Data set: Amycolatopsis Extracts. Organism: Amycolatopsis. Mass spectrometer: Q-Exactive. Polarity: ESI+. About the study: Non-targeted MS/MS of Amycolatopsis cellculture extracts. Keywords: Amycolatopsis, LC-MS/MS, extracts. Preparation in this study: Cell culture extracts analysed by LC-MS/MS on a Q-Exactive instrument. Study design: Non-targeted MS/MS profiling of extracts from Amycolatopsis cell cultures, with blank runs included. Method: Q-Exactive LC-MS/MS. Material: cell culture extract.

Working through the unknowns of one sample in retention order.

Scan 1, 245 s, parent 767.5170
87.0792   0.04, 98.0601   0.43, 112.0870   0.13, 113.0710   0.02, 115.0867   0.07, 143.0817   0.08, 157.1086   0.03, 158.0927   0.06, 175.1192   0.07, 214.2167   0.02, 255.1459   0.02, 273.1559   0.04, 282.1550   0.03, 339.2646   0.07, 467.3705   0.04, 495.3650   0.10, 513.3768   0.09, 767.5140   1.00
Low-mass fragments fit 143.0817 C6H11N2O2+, 115.0867 C5H11N2O+. No formula scored well. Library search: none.

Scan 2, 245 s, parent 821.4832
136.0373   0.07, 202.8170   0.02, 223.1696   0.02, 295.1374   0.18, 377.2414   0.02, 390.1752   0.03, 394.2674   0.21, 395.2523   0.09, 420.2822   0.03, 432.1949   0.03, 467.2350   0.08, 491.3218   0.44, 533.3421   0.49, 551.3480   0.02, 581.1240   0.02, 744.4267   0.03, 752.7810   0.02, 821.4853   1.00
Ion C36H66N10NaO10+, likely [M+Na]+ of C36H66N10O10; structure open. This ion alone may not settle the call. Estimated probability 0.70.
Assigned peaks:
  m/z 821.4853 C36H66N10NaO10+ (precursor)
  m/z 744.4267 C35H59N7NaO9+ (loss of CH7N3O)
  m/z 223.1696 C14H23O2+

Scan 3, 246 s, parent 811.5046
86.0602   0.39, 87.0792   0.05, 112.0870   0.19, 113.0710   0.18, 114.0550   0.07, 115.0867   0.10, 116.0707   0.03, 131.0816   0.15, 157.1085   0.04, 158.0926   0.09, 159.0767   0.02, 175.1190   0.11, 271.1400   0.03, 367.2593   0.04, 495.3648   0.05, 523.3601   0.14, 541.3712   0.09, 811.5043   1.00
Low-mass fragments fit 159.0767 C6H11N2O3+, 157.1085 C6H13N4O+, 131.0816 C5H11N2O2+, 116.0707 C5H10NO2+, 115.0867 C5H11N2O+, 114.0550 C5H8NO2+, 113.0710 C5H9N2O+, 112.0870 C5H10N3+, 86.0602 C4H8NO+. No formula scored well. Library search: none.

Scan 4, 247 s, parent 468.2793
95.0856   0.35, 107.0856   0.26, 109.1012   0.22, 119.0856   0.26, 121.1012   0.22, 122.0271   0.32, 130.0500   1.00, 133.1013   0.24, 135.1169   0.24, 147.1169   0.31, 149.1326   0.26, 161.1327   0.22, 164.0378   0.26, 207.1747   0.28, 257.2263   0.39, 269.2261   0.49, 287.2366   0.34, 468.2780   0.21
Ion C25H42NO5S+, likely [M+H]+ of C25H41NO5S; structure open. Estimated probability 0.78.
Assigned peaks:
  m/z 468.2780 C25H42NO5S+ (precursor)
  m/z 287.2366 C20H31O+
  m/z 269.2261 C20H29+
  m/z 257.2263 C19H29+
  m/z 207.1747 C14H23O+
  m/z 164.0378 C5H10NO3S+
  m/z 161.1327 C12H17+
  m/z 149.1326 C11H17+
  m/z 147.1169 C11H15+
  m/z 135.1169 C10H15+
  m/z 133.1013 C10H13+
  m/z 130.0500 C5H8NO3+
  m/z 122.0271 C3H8NO2S+
  m/z 121.1012 C9H13+
  m/z 119.0856 C9H11+
  m/z 109.1012 C8H13+
  m/z 107.0856 C8H11+
  m/z 95.0856 C7H11+

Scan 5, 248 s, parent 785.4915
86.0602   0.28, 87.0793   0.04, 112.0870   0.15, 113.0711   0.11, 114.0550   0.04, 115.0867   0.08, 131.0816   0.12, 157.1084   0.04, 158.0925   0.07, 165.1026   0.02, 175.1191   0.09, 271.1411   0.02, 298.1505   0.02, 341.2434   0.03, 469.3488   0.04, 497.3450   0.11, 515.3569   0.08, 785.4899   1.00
Tentative composition C35H65N10O10+. Estimated probability 0.58.
Assigned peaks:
  m/z 785.4899 C35H65N10O10+ (precursor)
  m/z 175.1191 C6H15N4O2+
  m/z 165.1026 C9H13N2O+
  m/z 158.0925 C6H12N3O2+
  m/z 157.1084 C6H13N4O+
  m/z 131.0816 C5H11N2O2+
  m/z 115.0867 C5H11N2O+
  m/z 114.0550 C5H8NO2+
  m/z 113.0711 C5H9N2O+
  m/z 112.0870 C5H10N3+
  m/z 86.0602 C4H8NO+

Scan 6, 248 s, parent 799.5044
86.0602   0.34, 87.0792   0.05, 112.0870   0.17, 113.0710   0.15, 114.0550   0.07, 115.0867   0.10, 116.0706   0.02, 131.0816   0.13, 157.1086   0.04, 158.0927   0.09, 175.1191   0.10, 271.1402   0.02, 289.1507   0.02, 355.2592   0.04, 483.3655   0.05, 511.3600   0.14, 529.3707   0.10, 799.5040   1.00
Ion C36H67N10O10+, likely [M+H]+ of C36H66N10O10; structure open. Class: Carboxylic acids and derivatives. Estimated probability 0.86.
Assigned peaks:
  m/z 799.5040 C36H67N10O10+ (precursor)
  m/z 175.1191 C6H15N4O2+
  m/z 158.0927 C6H12N3O2+
  m/z 157.1086 C6H13N4O+
  m/z 131.0816 C5H11N2O2+
  m/z 116.0706 C5H10NO2+
  m/z 115.0867 C5H11N2O+
  m/z 114.0550 C5H8NO2+
  m/z 113.0710 C5H9N2O+
  m/z 112.0870 C5H10N3+
  m/z 86.0602 C4H8NO+
Possible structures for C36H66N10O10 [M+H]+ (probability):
  0.07 CCCCCCCCCCCCC(=O)NC(CCCN(O)C=O)C(=O)NC(CCCNC(=N)N)C(=O)N(O)CCCC1NC(=O)C(CCCN(O)C=O)NC1=O (in silico)
  0.05 CC(C)CCCCCCCCCC(=O)NC(CCCN(O)C=O)C(=O)NC(CCCNC(=N)N)C(=O)N(O)CCCC1NC(=O)C(CCCN(O)C=O)NC1=O (in silico)
  0.03 CCC(C)CCCCCCCCC(=O)NC(CCCN(O)C=O)C(=O)NC(CCCNC(=N)N)C(=O)N(O)CCCC1NC(=O)C(CCCN(O)C=O)NC1=O (in silico)
  0.85 other

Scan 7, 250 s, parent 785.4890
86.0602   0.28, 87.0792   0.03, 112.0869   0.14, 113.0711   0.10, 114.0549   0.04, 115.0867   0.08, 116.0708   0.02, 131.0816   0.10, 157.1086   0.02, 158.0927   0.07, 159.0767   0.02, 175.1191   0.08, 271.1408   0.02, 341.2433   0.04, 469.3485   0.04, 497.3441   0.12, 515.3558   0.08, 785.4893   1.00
Tentative composition C35H65N10O10+. Estimated probability 0.58.
Assigned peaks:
  m/z 785.4893 C35H65N10O10+ (precursor)
  m/z 175.1191 C6H15N4O2+
  m/z 159.0767 C6H11N2O3+
  m/z 158.0927 C6H12N3O2+
  m/z 157.1086 C6H13N4O+
  m/z 131.0816 C5H11N2O2+
  m/z 116.0708 C5H10NO2+
  m/z 115.0867 C5H11N2O+
  m/z 114.0549 C5H8NO2+
  m/z 113.0711 C5H9N2O+
  m/z 112.0869 C5H10N3+
  m/z 86.0602 C4H8NO+

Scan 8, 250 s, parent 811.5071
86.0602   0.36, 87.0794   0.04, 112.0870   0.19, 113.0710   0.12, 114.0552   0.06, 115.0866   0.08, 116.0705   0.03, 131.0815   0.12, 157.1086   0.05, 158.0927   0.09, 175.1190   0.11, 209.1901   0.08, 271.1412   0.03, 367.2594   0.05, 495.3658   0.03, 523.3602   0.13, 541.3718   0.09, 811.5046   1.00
Low-mass fragments fit 131.0815 C5H11N2O2+, 116.0705 C5H10NO2+, 115.0866 C5H11N2O+, 114.0552 C5H8NO2+, 113.0710 C5H9N2O+, 112.0870 C5H10N3+, 86.0602 C4H8NO+. No formula scored well. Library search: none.

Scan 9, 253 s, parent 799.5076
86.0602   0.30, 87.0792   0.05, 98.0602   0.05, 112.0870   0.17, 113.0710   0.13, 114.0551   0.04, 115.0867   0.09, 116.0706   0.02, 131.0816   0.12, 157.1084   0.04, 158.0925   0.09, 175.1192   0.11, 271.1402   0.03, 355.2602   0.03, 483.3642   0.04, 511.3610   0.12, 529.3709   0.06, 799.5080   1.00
Ion C36H67N10O10+, likely [M+H]+ of C36H66N10O10; structure open. Class: Carboxylic acids and derivatives. Estimated probability 0.86.
Assigned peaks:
  m/z 799.5080 C36H67N10O10+ (precursor)
  m/z 175.1192 C6H15N4O2+
  m/z 158.0925 C6H12N3O2+
  m/z 157.1084 C6H13N4O+
  m/z 131.0816 C5H11N2O2+
  m/z 116.0706 C5H10NO2+
  m/z 115.0867 C5H11N2O+
  m/z 114.0551 C5H8NO2+
  m/z 113.0710 C5H9N2O+
  m/z 112.0870 C5H10N3+
  m/z 98.0602 C5H8NO+
  m/z 86.0602 C4H8NO+
Possible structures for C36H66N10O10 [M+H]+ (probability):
  0.07 CCCCCCCCCCCCC(=O)NC(CCCN(O)C=O)C(=O)NC(CCCNC(=N)N)C(=O)N(O)CCCC1NC(=O)C(CCCN(O)C=O)NC1=O (in silico)
  0.05 CC(C)CCCCCCCCCC(=O)NC(CCCN(O)C=O)C(=O)NC(CCCNC(=N)N)C(=O)N(O)CCCC1NC(=O)C(CCCN(O)C=O)NC1=O (in silico)
  0.03 CCC(C)CCCCCCCCC(=O)NC(CCCN(O)C=O)C(=O)NC(CCCNC(=N)N)C(=O)N(O)CCCC1NC(=O)C(CCCN(O)C=O)NC1=O (in silico)
  0.85 other

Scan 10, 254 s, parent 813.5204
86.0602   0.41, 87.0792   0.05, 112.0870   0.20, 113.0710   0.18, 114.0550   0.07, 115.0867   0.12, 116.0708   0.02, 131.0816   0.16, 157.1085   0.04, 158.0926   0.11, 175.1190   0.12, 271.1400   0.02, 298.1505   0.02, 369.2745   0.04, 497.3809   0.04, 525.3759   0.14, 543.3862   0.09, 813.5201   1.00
Tentative composition C37H69N10O10+. Estimated probability 0.51.
Assigned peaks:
  m/z 813.5201 C37H69N10O10+ (precursor)
  m/z 175.1190 C6H15N4O2+
  m/z 158.0926 C6H12N3O2+
  m/z 157.1085 C6H13N4O+
  m/z 131.0816 C5H11N2O2+
  m/z 116.0708 C5H10NO2+
  m/z 115.0867 C5H11N2O+
  m/z 114.0550 C5H8NO2+
  m/z 113.0710 C5H9N2O+
  m/z 112.0870 C5H10N3+
  m/z 86.0602 C4H8NO+

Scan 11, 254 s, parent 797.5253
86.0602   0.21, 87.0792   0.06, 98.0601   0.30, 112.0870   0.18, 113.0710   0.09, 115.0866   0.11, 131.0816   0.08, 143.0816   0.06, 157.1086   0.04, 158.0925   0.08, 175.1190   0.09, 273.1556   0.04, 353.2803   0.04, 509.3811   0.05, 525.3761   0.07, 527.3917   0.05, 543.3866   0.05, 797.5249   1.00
Tentative composition C37H69N10O9+. Estimated probability 0.56.
Assigned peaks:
  m/z 797.5249 C37H69N10O9+ (precursor)
  m/z 353.2803 C20H37N2O3+
  m/z 273.1556 C11H21N4O4+
  m/z 175.1190 C6H15N4O2+
  m/z 158.0925 C6H12N3O2+
  m/z 157.1086 C6H13N4O+
  m/z 143.0816 C6H11N2O2+
  m/z 131.0816 C5H11N2O2+
  m/z 115.0866 C5H11N2O+
  m/z 113.0710 C5H9N2O+
  m/z 112.0870 C5H10N3+
  m/z 98.0601 C5H8NO+
  m/z 86.0602 C4H8NO+

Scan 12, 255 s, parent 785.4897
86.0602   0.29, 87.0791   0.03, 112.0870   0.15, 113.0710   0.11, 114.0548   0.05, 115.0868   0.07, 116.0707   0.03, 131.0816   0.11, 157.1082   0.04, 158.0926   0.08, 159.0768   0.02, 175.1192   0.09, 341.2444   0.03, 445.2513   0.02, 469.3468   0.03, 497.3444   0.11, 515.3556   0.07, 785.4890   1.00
Tentative composition C35H65N10O10+. Estimated probability 0.58.
Assigned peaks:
  m/z 785.4890 C35H65N10O10+ (precursor)
  m/z 175.1192 C6H15N4O2+
  m/z 159.0768 C6H11N2O3+
  m/z 158.0926 C6H12N3O2+
  m/z 157.1082 C6H13N4O+
  m/z 131.0816 C5H11N2O2+
  m/z 116.0707 C5H10NO2+
  m/z 115.0868 C5H11N2O+
  m/z 114.0548 C5H8NO2+
  m/z 113.0710 C5H9N2O+
  m/z 112.0870 C5H10N3+
  m/z 86.0602 C4H8NO+

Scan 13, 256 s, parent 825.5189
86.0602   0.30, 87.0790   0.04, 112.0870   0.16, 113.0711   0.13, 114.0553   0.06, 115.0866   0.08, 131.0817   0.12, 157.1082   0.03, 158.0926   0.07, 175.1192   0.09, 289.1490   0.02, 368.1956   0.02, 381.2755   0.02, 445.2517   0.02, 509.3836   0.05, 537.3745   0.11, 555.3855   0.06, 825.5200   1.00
Low-mass fragments fit 157.1082 C6H13N4O+, 131.0817 C5H11N2O2+, 115.0866 C5H11N2O+, 114.0553 C5H8NO2+, 113.0711 C5H9N2O+, 86.0602 C4H8NO+. No formula scored well. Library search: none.

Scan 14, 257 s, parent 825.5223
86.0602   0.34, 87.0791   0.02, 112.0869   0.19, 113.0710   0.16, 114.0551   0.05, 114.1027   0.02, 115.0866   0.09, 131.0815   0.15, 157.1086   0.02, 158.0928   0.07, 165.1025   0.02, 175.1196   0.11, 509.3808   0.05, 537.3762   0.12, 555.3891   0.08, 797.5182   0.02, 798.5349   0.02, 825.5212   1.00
Low-mass fragments fit 131.0815 C5H11N2O2+, 115.0866 C5H11N2O+, 114.0551 C5H8NO2+, 113.0710 C5H9N2O+, 112.0869 C5H10N3+, 86.0602 C4H8NO+. No formula scored well. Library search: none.

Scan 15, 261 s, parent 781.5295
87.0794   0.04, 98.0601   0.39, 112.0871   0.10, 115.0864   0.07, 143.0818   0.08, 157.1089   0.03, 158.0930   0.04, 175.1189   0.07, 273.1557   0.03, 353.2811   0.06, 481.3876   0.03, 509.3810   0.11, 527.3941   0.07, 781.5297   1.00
Low-mass fragments fit 143.0818 C6H11N2O2+, 115.0864 C5H11N2O+. No formula scored well. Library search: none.

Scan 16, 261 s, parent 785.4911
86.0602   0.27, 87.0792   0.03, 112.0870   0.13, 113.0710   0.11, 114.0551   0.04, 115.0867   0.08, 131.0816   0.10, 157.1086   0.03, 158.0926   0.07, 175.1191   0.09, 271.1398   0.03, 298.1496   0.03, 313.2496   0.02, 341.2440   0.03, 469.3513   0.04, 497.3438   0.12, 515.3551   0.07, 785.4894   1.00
Tentative composition C35H65N10O10+. Estimated probability 0.58.
Assigned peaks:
  m/z 785.4894 C35H65N10O10+ (precursor)
  m/z 313.2496 C17H33N2O3+
  m/z 175.1191 C6H15N4O2+
  m/z 158.0926 C6H12N3O2+
  m/z 157.1086 C6H13N4O+
  m/z 131.0816 C5H11N2O2+
  m/z 115.0867 C5H11N2O+
  m/z 114.0551 C5H8NO2+
  m/z 113.0710 C5H9N2O+
  m/z 112.0870 C5H10N3+
  m/z 86.0602 C4H8NO+

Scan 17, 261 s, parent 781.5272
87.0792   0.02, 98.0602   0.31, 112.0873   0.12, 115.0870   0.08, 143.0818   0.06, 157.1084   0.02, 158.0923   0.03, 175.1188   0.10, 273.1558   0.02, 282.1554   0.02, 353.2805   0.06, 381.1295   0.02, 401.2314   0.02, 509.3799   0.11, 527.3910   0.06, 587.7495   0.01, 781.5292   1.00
Low-mass fragments fit 158.0923 C6H12N3O2+, 157.1084 C6H13N4O+, 143.0818 C6H11N2O2+, 115.0870 C5H11N2O+, 98.0602 C5H8NO+. No formula scored well. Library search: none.

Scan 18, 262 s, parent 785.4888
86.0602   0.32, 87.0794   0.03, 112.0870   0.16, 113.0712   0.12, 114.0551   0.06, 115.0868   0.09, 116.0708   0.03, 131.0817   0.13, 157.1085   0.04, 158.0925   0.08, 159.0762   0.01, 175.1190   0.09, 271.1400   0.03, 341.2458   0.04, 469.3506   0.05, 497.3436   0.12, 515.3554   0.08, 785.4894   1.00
Tentative composition C35H65N10O10+. Estimated probability 0.58.
Assigned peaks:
  m/z 785.4894 C35H65N10O10+ (precursor)
  m/z 341.2458 C19H29N6+
  m/z 175.1190 C6H15N4O2+
  m/z 159.0762 C6H11N2O3+
  m/z 158.0925 C6H12N3O2+
  m/z 157.1085 C6H13N4O+
  m/z 131.0817 C5H11N2O2+
  m/z 116.0708 C5H10NO2+
  m/z 115.0868 C5H11N2O+
  m/z 114.0551 C5H8NO2+
  m/z 113.0712 C5H9N2O+
  m/z 112.0870 C5H10N3+
  m/z 86.0602 C4H8NO+

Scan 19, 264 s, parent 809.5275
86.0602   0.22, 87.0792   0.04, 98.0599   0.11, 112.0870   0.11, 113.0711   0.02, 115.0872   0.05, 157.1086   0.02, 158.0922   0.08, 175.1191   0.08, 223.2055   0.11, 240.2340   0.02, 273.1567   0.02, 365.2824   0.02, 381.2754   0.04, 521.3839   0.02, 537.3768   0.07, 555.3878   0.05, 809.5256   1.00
Low-mass fragments fit 158.0922 C6H12N3O2+, 115.0872 C5H11N2O+, 113.0711 C5H9N2O+, 112.0870 C5H10N3+, 86.0602 C4H8NO+. No formula scored well. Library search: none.

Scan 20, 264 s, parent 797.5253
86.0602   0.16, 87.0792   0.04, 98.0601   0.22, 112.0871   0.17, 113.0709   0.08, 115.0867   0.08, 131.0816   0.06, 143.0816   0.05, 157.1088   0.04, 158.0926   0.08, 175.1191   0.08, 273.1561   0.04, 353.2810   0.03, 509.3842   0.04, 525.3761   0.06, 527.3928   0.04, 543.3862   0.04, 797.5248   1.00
Tentative composition C37H69N10O9+. Estimated probability 0.56.
Assigned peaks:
  m/z 797.5248 C37H69N10O9+ (precursor)
  m/z 353.2810 C20H37N2O3+
  m/z 175.1191 C6H15N4O2+
  m/z 158.0926 C6H12N3O2+
  m/z 157.1088 C6H13N4O+
  m/z 143.0816 C6H11N2O2+
  m/z 131.0816 C5H11N2O2+
  m/z 115.0867 C5H11N2O+
  m/z 113.0709 C5H9N2O+
  m/z 112.0871 C5H10N3+
  m/z 98.0601 C5H8NO+
  m/z 86.0602 C4H8NO+

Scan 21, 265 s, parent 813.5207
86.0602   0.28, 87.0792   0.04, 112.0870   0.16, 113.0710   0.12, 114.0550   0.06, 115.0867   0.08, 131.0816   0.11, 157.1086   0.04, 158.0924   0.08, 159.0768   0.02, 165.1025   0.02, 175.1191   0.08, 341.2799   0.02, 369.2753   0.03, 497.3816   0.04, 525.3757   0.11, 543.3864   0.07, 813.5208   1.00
Tentative composition C37H69N10O10+. Estimated probability 0.51.
Assigned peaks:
  m/z 813.5208 C37H69N10O10+ (precursor)
  m/z 341.2799 C19H37N2O3+
  m/z 175.1191 C6H15N4O2+
  m/z 165.1025 C9H13N2O+
  m/z 159.0768 C6H11N2O3+
  m/z 158.0924 C6H12N3O2+
  m/z 157.1086 C6H13N4O+
  m/z 131.0816 C5H11N2O2+
  m/z 115.0867 C5H11N2O+
  m/z 114.0550 C5H8NO2+
  m/z 113.0710 C5H9N2O+
  m/z 112.0870 C5H10N3+
  m/z 86.0602 C4H8NO+

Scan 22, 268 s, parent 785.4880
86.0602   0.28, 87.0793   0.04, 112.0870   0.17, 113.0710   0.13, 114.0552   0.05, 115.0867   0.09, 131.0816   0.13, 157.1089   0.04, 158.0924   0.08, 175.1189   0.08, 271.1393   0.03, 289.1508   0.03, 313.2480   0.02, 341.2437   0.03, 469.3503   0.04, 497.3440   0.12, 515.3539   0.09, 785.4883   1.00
Tentative composition C35H65N10O10+. Estimated probability 0.58.
Assigned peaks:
  m/z 785.4883 C35H65N10O10+ (precursor)
  m/z 313.2480 C17H33N2O3+
  m/z 175.1189 C6H15N4O2+
  m/z 158.0924 C6H12N3O2+
  m/z 157.1089 C6H13N4O+
  m/z 131.0816 C5H11N2O2+
  m/z 115.0867 C5H11N2O+
  m/z 114.0552 C5H8NO2+
  m/z 113.0710 C5H9N2O+
  m/z 112.0870 C5H10N3+
  m/z 86.0602 C4H8NO+

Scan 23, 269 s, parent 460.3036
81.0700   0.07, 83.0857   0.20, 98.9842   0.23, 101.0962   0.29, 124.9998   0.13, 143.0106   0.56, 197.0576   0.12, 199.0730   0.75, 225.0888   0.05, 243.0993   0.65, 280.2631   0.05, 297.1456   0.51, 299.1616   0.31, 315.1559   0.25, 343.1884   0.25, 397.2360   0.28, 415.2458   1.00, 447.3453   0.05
Ion C20H47NO8P+, likely [M+NH4]+ of C20H43O8P; structure open. Estimated probability 0.77.
Assigned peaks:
  m/z 415.2458 C18H40O8P+ (loss of C2H7N)
  m/z 397.2360 C18H38O7P+ (loss of C2H9NO)
  m/z 343.1884 C14H32O7P+
  m/z 315.1559 C12H28O7P+
  m/z 299.1616 C12H28O6P+
  m/z 280.2631 C18H34NO+
  m/z 243.0993 C8H20O6P+
  m/z 225.0888 C8H18O5P+
  m/z 199.0730 C6H16O5P+
  m/z 197.0576 C6H14O5P+
  m/z 143.0106 C2H8O5P+
  m/z 124.9998 C2H6O4P+
  m/z 101.0962 C6H13O+
  m/z 98.9842 H4O4P+
  m/z 83.0857 C6H11+
  m/z 81.0700 C6H9+

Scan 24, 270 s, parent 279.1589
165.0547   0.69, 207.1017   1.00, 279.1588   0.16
Ion C16H23O4+, likely [M+H]+ of C16H22O4; structure open. Estimated probability 0.79.
Assigned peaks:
  m/z 279.1588 C16H23O4+ (precursor)
  m/z 207.1017 C12H15O3+ (loss of C4H8O)
  m/z 165.0547 C9H9O3+

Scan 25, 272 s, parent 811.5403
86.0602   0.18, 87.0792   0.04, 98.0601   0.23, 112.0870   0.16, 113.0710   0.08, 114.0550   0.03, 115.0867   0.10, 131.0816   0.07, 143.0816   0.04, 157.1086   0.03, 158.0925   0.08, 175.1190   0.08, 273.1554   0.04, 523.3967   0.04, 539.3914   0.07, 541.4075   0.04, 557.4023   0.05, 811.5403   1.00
Low-mass fragments fit 143.0816 C6H11N2O2+, 131.0816 C5H11N2O2+, 115.0867 C5H11N2O+, 114.0550 C5H8NO2+, 113.0710 C5H9N2O+, 112.0870 C5H10N3+, 86.0602 C4H8NO+. No formula scored well. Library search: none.
